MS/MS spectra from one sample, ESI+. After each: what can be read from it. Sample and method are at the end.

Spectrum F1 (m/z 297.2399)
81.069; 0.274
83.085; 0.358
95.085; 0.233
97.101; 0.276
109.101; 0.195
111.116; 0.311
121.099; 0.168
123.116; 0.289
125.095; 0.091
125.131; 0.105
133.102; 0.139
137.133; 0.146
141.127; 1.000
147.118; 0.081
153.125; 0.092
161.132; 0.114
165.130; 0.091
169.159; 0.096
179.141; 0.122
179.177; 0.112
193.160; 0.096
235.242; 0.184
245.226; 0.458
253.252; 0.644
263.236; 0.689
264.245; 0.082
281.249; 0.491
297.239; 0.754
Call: By mass alone: 141.127 C9H17O+, 125.095 C8H13O+, 123.116 C9H15+, 111.116 C8H15+, 97.101 C7H13+, 95.085 C7H11+, 83.085 C6H11+, 81.069 C6H9+. Eluted at 6.8 min.

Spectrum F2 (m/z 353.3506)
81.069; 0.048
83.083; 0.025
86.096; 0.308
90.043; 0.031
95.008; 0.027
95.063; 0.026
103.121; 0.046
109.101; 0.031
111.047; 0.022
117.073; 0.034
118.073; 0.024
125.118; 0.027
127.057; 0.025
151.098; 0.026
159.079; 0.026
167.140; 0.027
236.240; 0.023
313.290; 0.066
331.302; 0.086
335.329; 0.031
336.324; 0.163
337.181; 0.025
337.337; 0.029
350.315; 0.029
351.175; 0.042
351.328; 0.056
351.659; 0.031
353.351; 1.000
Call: By mass alone: 109.101 C8H13+, 86.096 C5H12N+. Commonly read as 86.096 (leucine or isoleucine immonium), though other structures fit. Eluted at 6.8 min.

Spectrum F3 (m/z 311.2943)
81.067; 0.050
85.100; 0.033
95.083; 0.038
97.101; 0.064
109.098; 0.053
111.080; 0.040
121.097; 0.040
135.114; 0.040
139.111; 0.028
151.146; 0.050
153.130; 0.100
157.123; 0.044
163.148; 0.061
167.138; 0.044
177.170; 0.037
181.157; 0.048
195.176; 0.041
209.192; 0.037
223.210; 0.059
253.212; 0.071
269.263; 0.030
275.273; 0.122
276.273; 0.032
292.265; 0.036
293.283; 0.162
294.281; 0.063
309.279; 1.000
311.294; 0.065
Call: C20H39O2+; most likely C20H38O2 as [M+H]+. No structure assigned. Eluted at 7.1 min.

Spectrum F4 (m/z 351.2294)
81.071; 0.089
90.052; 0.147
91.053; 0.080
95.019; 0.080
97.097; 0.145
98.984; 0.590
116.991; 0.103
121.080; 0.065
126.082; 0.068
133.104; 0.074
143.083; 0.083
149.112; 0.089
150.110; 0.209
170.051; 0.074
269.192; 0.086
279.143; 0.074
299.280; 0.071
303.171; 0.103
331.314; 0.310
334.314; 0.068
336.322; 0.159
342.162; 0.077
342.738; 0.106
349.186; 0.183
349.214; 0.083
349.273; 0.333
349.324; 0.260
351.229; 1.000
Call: Ion formula probably C22H32NaO2+. This ion alone may not settle the call. Eluted at 7.2 min.

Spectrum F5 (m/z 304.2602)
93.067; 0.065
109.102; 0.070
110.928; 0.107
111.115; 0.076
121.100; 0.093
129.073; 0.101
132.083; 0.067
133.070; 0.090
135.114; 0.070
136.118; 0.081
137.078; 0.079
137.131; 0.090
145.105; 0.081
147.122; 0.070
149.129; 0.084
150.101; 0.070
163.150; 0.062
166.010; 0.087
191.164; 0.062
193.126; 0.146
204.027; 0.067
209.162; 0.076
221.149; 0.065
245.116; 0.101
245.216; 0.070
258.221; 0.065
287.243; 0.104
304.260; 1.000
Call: Ion formula probably C18H35NNaO+. This ion alone may not settle the call. Eluted at 7.4 min.

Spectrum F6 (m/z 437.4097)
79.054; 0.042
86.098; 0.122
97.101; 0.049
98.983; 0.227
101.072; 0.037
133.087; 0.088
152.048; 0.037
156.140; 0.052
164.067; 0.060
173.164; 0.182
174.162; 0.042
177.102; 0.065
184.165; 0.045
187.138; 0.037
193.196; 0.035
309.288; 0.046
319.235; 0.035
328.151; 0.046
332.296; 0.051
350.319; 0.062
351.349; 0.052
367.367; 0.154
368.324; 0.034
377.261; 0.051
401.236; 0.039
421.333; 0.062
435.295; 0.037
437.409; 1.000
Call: By mass alone: 173.164 C9H21N2O+, 79.054 C6H7+. Eluted at 7.5 min.

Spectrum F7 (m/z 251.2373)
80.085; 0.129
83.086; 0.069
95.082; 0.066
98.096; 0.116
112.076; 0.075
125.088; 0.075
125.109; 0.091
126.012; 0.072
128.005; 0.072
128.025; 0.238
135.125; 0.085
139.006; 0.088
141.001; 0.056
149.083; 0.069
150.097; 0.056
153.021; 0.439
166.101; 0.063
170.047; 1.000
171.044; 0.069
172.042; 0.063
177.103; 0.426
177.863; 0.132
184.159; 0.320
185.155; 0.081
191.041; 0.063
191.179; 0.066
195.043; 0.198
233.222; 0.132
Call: Ion formula probably C17H31O+. This scan alone may not settle the call. Some main peaks are unassigned, so the spectrum may be mixed. Eluted at 7.6 min.

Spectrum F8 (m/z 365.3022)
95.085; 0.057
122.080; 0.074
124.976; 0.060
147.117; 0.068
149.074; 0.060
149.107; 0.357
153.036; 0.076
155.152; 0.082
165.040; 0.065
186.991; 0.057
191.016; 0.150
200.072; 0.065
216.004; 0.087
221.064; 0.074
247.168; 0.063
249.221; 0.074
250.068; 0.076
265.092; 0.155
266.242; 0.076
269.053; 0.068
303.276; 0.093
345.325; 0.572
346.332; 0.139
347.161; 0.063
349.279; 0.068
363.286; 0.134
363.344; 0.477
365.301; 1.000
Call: By mass alone: 165.040 C6H5N4O2+, 122.080 C4H12NO3+, 95.085 C7H11+. Eluted at 7.8 min.

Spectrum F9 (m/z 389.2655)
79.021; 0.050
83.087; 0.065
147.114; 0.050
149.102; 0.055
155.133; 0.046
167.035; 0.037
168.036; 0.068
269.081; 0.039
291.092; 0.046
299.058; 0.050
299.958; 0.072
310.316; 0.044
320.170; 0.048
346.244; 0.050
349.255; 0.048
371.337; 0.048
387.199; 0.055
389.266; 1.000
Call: The ion is C22H38NaO4+. This ion alone may not settle the call. Eluted at 7.9 min.

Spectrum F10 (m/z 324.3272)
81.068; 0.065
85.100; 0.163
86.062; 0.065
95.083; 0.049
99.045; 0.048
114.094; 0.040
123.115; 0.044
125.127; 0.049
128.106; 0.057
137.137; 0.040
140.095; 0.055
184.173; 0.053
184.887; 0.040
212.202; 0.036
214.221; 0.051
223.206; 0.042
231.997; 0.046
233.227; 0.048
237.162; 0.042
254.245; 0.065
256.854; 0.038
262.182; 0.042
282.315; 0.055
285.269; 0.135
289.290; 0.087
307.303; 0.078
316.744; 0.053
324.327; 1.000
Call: Losses from the precursor: C2H2O to 282.315. Eluted at 8.1 min.

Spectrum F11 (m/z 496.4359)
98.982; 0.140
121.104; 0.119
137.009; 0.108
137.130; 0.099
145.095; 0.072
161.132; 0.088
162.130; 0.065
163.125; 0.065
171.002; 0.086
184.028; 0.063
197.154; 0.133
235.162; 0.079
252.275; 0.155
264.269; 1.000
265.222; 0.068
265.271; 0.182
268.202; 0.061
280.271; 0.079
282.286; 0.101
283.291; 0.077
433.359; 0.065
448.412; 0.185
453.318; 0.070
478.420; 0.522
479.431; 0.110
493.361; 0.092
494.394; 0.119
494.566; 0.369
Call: Ion formula probably C30H58NO4+. Eluted at 8.2 min.

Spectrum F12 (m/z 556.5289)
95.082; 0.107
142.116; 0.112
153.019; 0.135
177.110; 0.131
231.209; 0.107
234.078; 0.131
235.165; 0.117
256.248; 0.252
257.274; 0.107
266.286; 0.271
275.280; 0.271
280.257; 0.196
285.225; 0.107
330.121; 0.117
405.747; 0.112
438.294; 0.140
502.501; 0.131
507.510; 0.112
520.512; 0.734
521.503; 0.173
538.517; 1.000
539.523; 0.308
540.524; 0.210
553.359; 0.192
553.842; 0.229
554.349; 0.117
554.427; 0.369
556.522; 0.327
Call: Ion formula probably C34H70NO4+. Some main peaks are unassigned, so the spectrum may be mixed. Eluted at 8.6 min.

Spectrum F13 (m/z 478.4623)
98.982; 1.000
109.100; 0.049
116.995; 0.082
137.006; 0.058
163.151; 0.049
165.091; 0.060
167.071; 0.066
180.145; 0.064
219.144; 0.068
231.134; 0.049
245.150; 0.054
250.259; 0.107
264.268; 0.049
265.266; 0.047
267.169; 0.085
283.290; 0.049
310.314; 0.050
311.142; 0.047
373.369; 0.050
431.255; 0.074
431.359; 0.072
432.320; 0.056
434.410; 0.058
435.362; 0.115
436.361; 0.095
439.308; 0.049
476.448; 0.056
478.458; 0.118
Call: Ion formula probably C31H60NO2+. This ion alone may not settle the call. Some main peaks are unassigned, so the spectrum may be mixed. Eluted at 9.1 min.

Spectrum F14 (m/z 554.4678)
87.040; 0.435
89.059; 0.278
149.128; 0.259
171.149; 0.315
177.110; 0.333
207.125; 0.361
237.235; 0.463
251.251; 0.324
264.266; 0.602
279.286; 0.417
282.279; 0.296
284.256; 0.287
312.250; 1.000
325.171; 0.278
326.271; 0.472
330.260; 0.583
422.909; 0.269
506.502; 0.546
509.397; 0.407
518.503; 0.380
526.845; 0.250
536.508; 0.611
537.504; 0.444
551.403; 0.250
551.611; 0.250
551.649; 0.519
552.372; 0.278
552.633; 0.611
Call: By mass alone: 171.149 C9H19N2O+, 149.128 C6H17N2O2+, 89.059 C4H9O2+. Commonly read as 89.059 (polyethylene glycol unit), though other structures fit. Eluted at 9.6 min.

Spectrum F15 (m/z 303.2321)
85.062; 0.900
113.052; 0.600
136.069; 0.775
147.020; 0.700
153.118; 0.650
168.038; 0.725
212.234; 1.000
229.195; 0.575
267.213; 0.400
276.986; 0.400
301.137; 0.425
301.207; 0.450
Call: Ion formula probably C20H31O2+. This scan alone may not settle the call. Some main peaks are unassigned, so the spectrum may be mixed. Eluted at 9.7 min.

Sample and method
Organism or sample type: Homo sapiens
MS platform: maXis impact HD
Extract: 90% ethanol-water
Material: stool (fecal swab)
Method: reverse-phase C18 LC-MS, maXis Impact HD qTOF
Dataset: American Gut Phase 1 - Metabolomics
Accession: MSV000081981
